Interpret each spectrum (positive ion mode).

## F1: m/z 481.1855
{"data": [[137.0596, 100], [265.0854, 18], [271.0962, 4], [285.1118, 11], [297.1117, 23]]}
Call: Peaks explained: 297.1117 C18H17O4+, 137.0596 C8H9O2+. Ion formula probably C27H29O8+. Confidence 0.86. Observed at 8.0 min.

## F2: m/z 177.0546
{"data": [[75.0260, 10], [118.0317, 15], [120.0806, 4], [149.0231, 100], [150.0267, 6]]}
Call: Precursor loses C2H4 to 149.0231. Likely Monoethyl phthalate, CCOC(=O)c1ccccc1C(=O)O or a close isomer (C10H10O4, [M+H-H2O]+). Confidence 0.88. Observed at 7.7 min.
Possible structures for C10H10O4 [M+H-H2O]+ (probability): Monoethyl phthalate, CCOC(=O)c1ccccc1C(=O)O 0.18; none of these 0.82

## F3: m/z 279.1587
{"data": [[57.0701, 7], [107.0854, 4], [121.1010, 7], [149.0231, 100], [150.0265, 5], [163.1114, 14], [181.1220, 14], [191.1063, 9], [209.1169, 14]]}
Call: Fragments: 209.1169 C12H17O3+, 191.1063 C12H15O2+, 181.1220 C11H17O2+, 163.1114 C11H15O+, 149.0231 C8H5O3+, 57.0701 C4H9+. [M+H]+ of C16H22O4; a weak lead is Dibutyl phthalate, CCCCOC(=O)c1ccccc1C(=O)OCCCC or something close to it. Confidence 0.50. Observed at 8.0 min.
Possible structures for C16H22O4 [M+H]+ (probability): Dibutyl phthalate, CCCCOC(=O)c1ccccc1C(=O)OCCCC 0.50; Diisobutyl phthalate, CC(C)COC(=O)c1ccccc1C(=O)OCC(C)C 0.11; none of these 0.39

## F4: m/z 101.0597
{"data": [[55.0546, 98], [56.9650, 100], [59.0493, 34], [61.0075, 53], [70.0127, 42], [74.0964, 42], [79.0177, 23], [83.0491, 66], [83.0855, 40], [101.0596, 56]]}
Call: Precursor loses H2O to 83.0491, C2H2O to 59.0493, CH2O2 to 55.0546. Fragments: 83.0491 C5H7O+, 59.0493 C3H7O+, 55.0546 C4H7+. C5H9O2+; most likely C5H8O2 as [M+H]+. No structure assigned. Observed at 7.8 min.

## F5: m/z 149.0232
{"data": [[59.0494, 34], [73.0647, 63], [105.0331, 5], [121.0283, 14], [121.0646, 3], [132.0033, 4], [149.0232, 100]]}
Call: Precursor loses CO to 121.0283. The ion is C8H5O3+. Possibly formed in the source. Observed at 8.0 min.

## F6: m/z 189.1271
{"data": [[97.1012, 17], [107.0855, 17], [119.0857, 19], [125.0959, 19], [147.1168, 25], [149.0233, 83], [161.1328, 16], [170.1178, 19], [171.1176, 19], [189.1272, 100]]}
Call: Precursor loses H2O to 171.1176, CO to 161.1328, C2H2O to 147.1168. Fragment formulas: 171.1176 C13H15+, 147.1168 C11H15+, 125.0959 C8H13O+, 119.0857 C9H11+, 107.0855 C8H11+, 97.1012 C7H13+. The ion is C13H17O+. Confidence 0.97. Observed at 7.9 min.

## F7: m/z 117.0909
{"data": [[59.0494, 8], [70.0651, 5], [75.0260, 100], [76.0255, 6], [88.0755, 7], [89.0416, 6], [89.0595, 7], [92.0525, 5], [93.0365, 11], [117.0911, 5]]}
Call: The ion is C6H13O2+. This scan alone may not settle the call. Much of the strong signal is not assigned to this ion. Observed at 7.9 min.

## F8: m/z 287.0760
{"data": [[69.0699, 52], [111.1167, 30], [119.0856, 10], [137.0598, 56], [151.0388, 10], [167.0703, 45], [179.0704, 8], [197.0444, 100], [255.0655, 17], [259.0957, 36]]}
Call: Peaks explained: 197.0444 C9H9O5+, 137.0598 C8H9O2+. C12H15O8+; most likely C12H14O8 as [M+H]+. No structure assigned. Confidence 0.80. Observed at 7.8 min.

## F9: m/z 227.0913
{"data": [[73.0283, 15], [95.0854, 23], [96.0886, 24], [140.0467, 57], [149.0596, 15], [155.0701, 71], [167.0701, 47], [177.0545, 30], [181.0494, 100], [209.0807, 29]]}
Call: Precursor loses H2O to 209.0807, C2H6O to 181.0494, C2H4O2 to 167.0701. Assigned ions: 181.0494 C9H9O4+, 177.0545 C10H9O3+, 167.0701 C9H11O3+, 155.0701 C8H11O3+. [M+H]+ of C11H14O5; a weak lead is COc1cc(C(=O)CCO)cc(OC)c1O or something close to it. Confidence 0.50. Observed at 7.8 min.
Possible structures for C11H14O5 [M+H]+ (probability): COc1cc(C(=O)CCO)cc(OC)c1O 0.19; none of these 0.81

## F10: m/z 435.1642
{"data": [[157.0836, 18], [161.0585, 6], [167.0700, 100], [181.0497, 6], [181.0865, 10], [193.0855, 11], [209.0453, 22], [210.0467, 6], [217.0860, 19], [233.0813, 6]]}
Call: Peaks explained: 217.0860 C13H13O3+, 209.0453 C10H9O5+, 193.0855 C11H13O3+, 167.0700 C9H11O3+. Ion formula probably C22H27O9+. Confidence 0.60. Observed at 7.9 min.

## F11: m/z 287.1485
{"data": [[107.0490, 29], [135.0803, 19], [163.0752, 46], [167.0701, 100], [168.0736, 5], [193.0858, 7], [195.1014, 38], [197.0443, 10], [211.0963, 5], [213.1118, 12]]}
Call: Fragment formulas: 195.1014 C11H15O3+, 167.0701 C9H11O3+, 107.0490 C7H7O+. [M+H]+ of C14H22O6; best candidate, uncertain: COc1cc(CCCO)cc(OC)c1OC(CO)CO. Confidence 0.67. Observed at 7.9 min.
Possible structures for C14H22O6 [M+H]+ (probability): COc1cc(CCCO)cc(OC)c1OC(CO)CO 0.67; none of these 0.33

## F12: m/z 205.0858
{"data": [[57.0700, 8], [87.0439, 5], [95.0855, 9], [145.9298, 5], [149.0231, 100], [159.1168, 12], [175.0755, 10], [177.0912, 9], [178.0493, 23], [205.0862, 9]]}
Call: Precursor loses CH2O to 175.0755, C4H8 to 149.0231. The ion is C12H13O3+. This scan alone may not settle the call. Confidence 0.98. Observed at 7.9 min.

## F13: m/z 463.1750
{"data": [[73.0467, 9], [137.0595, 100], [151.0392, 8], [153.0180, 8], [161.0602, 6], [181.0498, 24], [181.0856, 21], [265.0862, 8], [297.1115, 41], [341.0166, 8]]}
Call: Ion formula probably C27H27O7+. This ion alone may not settle the call. Confidence 0.84. Observed at 7.9 min.

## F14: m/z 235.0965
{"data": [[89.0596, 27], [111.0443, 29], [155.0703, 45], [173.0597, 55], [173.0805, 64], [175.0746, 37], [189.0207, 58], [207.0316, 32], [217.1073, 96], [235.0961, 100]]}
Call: Precursor loses C2H4O2 to 175.0746. Main product ions: 173.0597 C11H9O2+, 155.0703 C8H11O3+. C13H15O4+; most likely C13H14O4 as [M+H]+. No structure assigned. Confidence 0.81. Observed at 7.7 min.

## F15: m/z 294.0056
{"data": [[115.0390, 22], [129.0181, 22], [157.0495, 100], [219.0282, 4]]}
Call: No annotation. Observed at 8.0 min.

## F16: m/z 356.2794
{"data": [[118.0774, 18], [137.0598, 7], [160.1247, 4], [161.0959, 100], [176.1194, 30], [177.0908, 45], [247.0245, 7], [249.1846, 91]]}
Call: Fragment formulas: 177.0908 C11H13O2+, 161.0959 C11H13O+, 137.0598 C8H9O2+. [M+NH4]+ of C20H34O4; best candidate, uncertain: 1,4-bis(2-tert-butylperoxypropan-2-yl)benzene, CC(C)(C)OOC(C)(C)c1ccc(C(C)(C)OOC(C)(C)C)cc1. Confidence 0.56. Observed at 7.8 min.
Possible structures for C20H34O4 [M+NH4]+ (probability): 1,4-bis(2-tert-butylperoxypropan-2-yl)benzene, CC(C)(C)OOC(C)(C)c1ccc(C(C)(C)OOC(C)(C)C)cc1 0.56; none of these 0.44

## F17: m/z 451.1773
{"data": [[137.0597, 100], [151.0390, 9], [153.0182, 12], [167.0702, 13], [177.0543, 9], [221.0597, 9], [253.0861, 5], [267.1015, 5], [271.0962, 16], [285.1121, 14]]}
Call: Peaks explained: 271.0962 C16H15O4+, 137.0597 C8H9O2+. C26H27O7+; most likely C26H26O7 as [M+H]+. No structure assigned. Confidence 0.82. Observed at 8.0 min.
Possible structures for C26H26O7 [M+H]+ (probability): COc1cc(C2Oc3cc(OCCO)c4c(c3CC2O)CCc2cc(O)ccc2-4)ccc1O 0.38; none of these 0.62

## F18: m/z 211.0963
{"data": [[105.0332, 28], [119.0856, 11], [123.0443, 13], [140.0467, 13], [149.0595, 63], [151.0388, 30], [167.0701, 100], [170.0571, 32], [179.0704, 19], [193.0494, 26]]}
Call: Precursor loses CH4O to 179.0704. Small ions: 123.0443 C7H7O2+, 119.0856 C9H11+. Observed at 7.8 min.

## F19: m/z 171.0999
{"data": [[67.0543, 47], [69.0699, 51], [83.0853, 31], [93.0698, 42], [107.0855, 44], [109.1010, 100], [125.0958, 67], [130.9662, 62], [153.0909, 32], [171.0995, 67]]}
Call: Ion formula probably C7H16NaO3+. This ion alone may not settle the call. Observed at 7.8 min.

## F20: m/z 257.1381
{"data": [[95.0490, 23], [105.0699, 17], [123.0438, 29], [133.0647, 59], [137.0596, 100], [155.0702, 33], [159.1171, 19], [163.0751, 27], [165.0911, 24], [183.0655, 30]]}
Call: Fragments: 155.0702 C8H11O3+, 137.0596 C8H9O2+, 133.0647 C9H9O+. Ion formula probably C13H21O5+. Confidence 0.81. Observed at 7.8 min.
Possible structures for C13H20O5 [M+H]+ (probability): CCOC(=O)CC1CC(=O)CC1CC(=O)OCC 0.05; 2-[4-(3-Hydroxypropyl)-2-methoxyphenoxy]-1,3-propanediol, COc1cc(CCCO)ccc1OC(CO)CO 0.05; none of these 0.90

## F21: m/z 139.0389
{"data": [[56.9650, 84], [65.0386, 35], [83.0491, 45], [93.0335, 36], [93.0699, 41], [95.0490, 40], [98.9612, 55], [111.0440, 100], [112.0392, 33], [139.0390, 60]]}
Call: Precursor loses CO to 111.0440, CO2 to 95.0490, CH2O2 to 93.0335, C2H2O3 to 65.0386. The ion is C7H7O3+. Observed at 7.9 min.

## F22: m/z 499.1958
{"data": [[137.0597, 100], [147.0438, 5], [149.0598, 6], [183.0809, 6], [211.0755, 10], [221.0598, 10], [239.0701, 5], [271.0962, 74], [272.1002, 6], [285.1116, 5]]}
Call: Ion formula probably C27H31O9+. This ion alone may not settle the call. Confidence 0.80. Observed at 7.9 min.

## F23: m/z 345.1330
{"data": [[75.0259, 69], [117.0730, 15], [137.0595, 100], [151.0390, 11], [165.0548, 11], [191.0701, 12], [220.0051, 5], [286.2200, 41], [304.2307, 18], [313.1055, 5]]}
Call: Fragments: 191.0701 C11H11O3+, 137.0595 C8H9O2+. C19H21O6+; most likely C19H20O6 as [M+H]+. No structure assigned. Much of the strong signal is not assigned to this ion. Observed at 7.8 min.

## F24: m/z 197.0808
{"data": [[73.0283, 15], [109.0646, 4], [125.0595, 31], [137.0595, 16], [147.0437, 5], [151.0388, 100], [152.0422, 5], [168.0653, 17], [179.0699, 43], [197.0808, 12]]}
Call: Precursor loses H2O to 179.0699, C2H6O to 151.0388, C2H4O2 to 137.0595. Fragments: 179.0699 C10H11O3+, 151.0388 C8H7O3+. [M+H]+ of C10H12O4; a weak lead is beta-Hydroxypropiovanillone, COc1cc(C(=O)CCO)ccc1O or something close to it. Class: Organooxygen compounds. Confidence 0.52. Observed at 7.9 min.
Possible structures for C10H12O4 [M+H]+ (probability): beta-Hydroxypropiovanillone, COc1cc(C(=O)CCO)ccc1O 0.34; 3-hydroxy-1-(3-hydroxy-4-methoxyphenyl)propan-1-one, COc1ccc(C(=O)CCO)cc1O 0.03; none of these 0.63

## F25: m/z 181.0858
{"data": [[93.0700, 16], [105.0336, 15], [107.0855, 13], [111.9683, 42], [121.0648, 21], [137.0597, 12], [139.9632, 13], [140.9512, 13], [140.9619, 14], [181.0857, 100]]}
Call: Precursor loses C2H4O2 to 121.0648, C2H2O3 to 107.0855. C10H13O3+; most likely C10H12O3 as [M+H]+. No structure assigned. Confidence 0.72. Observed at 7.7 min.
Possible structures for C10H12O3 [M+H]+ (probability): Coniferyl alcohol, COc1cc(C=CCO)ccc1O 0.14; none of these 0.86

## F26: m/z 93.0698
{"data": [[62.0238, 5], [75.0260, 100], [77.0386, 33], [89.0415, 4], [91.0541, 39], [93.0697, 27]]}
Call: The ion is C7H9+. Observed at 8.0 min.

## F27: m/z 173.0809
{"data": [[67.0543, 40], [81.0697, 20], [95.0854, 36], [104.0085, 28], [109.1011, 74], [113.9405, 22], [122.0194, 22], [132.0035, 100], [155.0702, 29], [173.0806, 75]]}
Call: Precursor loses H2O to 155.0702. Ion formula probably C8H13O4+. This ion alone may not settle the call. Observed at 8.0 min.

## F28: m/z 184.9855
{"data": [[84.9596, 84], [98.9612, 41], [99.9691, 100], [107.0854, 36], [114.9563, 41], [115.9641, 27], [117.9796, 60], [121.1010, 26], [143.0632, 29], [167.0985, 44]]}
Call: Reads as inorganic or metal-containing ion. Confidence 0.80. Observed at 7.7 min.

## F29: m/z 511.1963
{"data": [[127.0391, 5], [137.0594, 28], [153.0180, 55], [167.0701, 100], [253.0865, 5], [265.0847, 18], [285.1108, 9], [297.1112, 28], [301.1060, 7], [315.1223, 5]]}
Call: Fragments: 297.1112 C18H17O4+, 285.1108 C17H17O4+, 265.0847 C17H13O3+, 167.0701 C9H11O3+, 153.0180 C7H5O4+, 137.0594 C8H9O2+. C28H31O9+; most likely C28H30O9 as [M+H]+. No structure assigned. Confidence 0.72. Observed at 7.9 min.

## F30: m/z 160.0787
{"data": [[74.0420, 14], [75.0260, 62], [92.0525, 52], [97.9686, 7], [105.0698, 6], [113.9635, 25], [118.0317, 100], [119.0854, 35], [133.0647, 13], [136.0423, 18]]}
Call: Precursor loses C3H6 to 118.0317. Candidate ion formulas, none certain: C7H14NOS+, score 0.54. If C7H14NOS+: fragments: 118.0317 C4H8NOS+, 92.0525 C3H10NS+, 75.0260 C3H7S+. Observed at 7.9 min.

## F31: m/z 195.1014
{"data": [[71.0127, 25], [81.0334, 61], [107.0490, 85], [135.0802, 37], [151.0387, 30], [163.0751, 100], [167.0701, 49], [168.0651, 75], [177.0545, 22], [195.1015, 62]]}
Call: Precursor loses C2H4 to 167.0701, CH4O to 163.0751, C2H4O2 to 135.0802. Assigned ions: 163.0751 C10H11O2+, 107.0490 C7H7O+, 81.0334 C5H5O+. [M+H]+ of C11H14O3; a weak lead is 2,6-Dimethoxy-4-(1-propenyl)phenol, CC=Cc1cc(OC)c(O)c(OC)c1 or something close to it. Confidence 0.51. Observed at 8.0 min.
Possible structures for C11H14O3 [M+H]+ (probability): 2,6-Dimethoxy-4-(1-propenyl)phenol, CC=Cc1cc(OC)c(O)c(OC)c1 0.36; 2,4-dimethoxy-6-[(E)-prop-1-enyl]phenol, CC=Cc1cc(OC)cc(OC)c1O 0.05; none of these 0.59

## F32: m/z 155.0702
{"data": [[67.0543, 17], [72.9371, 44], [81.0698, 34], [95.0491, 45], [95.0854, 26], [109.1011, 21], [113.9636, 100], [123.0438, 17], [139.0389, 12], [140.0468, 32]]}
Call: Precursor loses CH4O to 123.0438, C2H4O2 to 95.0491, C2H2O3 to 81.0698. Assigned ions: 95.0491 C6H7O+, 81.0698 C6H9+, 67.0543 C5H7+. C8H11O3+; most likely C8H10O3 as [M+H]+. No structure assigned. Confidence 0.96. Observed at 7.9 min.
Possible structures for C8H10O3 [M+H]+ (probability): Syringol, COc1cccc(OC)c1O 0.43; none of these 0.57

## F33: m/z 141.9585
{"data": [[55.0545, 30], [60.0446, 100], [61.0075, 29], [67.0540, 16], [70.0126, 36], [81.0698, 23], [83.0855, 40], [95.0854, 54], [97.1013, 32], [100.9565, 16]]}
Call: Likely iron adduct ion: FeC3H4NO2+. This scan alone may not settle the call. Confidence 0.95. Observed at 8.0 min.

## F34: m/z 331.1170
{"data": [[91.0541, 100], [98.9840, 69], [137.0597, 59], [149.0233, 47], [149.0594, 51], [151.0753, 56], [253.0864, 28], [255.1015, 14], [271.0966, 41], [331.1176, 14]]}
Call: Precursor loses C2H4O2 to 271.0966. Main product ions: 137.0597 C8H9O2+, 91.0541 C7H7+. C18H19O6+; most likely C18H18O6 as [M+H]+. No structure assigned. Confidence 0.76. Observed at 7.9 min.
Possible structures for C18H18O6 [M+H]+ (probability): 3,4-bis(4-hydroxy-3-methoxyphenyl)oxolan-2-one, COc1cc(C2COC(=O)C2c2ccc(O)c(OC)c2)ccc1O 0.10; none of these 0.90

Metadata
The study covers: Aspergillaceae sp., Meruliaceae sp.
Instrument: Q Exactive Plus
Material: unwetted wood shavings
Extract: 50/50 methanol/water
Data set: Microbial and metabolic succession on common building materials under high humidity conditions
Tags: metabolomics, built environment, wood
